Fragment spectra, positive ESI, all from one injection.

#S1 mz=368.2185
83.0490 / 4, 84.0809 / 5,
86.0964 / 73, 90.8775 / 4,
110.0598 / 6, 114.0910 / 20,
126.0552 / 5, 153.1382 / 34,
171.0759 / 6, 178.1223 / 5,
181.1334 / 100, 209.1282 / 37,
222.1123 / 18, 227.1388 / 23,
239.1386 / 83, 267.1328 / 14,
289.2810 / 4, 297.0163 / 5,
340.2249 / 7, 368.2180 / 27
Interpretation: Tentative formulas, best first: C18H30N3O5+ 0.68. The first would be C18H29N3O5 as [M+H]+. If C18H30N3O5+: assigned ions: 267.1328 C13H19N2O4+, 239.1386 C12H19N2O3+, 227.1388 C11H19N2O3+, 222.1123 C12H16NO3+, 209.1282 C11H17N2O2+, 181.1334 C10H17N2O+, 178.1223 C11H16NO+, 171.0759 C7H11N2O3+, 153.1382 C9H17N2+, 126.0552 C6H8NO2+, 114.0910 C6H12NO+, 110.0598 C6H8NO+, 86.0964 C5H12N+, 84.0809 C5H10N+, 83.0490 C5H7O+. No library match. Retention 3.3 min.

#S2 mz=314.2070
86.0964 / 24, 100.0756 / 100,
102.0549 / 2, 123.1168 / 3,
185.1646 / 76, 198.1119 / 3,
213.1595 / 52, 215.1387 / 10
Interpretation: Tentative composition C15H28N3O4+. Retention 3.3 min.
Fragment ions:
- 215.1387: C10H19N2O3+
- 213.1595: C11H21N2O2+
- 185.1646: C10H21N2O+
- 100.0756: C5H10NO+
- 86.0964: C5H12N+

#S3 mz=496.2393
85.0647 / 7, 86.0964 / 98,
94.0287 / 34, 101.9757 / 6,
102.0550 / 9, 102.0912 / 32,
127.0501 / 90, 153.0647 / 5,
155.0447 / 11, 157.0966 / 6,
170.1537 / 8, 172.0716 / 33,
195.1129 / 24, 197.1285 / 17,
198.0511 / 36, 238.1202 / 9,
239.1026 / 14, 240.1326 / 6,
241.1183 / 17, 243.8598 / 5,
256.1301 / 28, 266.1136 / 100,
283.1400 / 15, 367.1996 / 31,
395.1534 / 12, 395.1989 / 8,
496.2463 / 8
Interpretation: By mass alone: 172.0716 C6H10N3O3+, 170.1537 C10H20NO+, 155.0447 C6H7N2O3+, 127.0501 C5H7N2O2+, 102.0912 C5H12NO+, 102.0550 C4H8NO2+, 94.0287 C5H4NO+, 86.0964 C5H12N+, 85.0647 C5H9O+. Often a marker: 86.0964 (leucine or isoleucine immonium); isomers are possible. No formula scored well. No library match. Retention 3.3 min.

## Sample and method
Mass spectrometer: Q Exactive
Method: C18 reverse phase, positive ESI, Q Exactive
Run type: blank
Study: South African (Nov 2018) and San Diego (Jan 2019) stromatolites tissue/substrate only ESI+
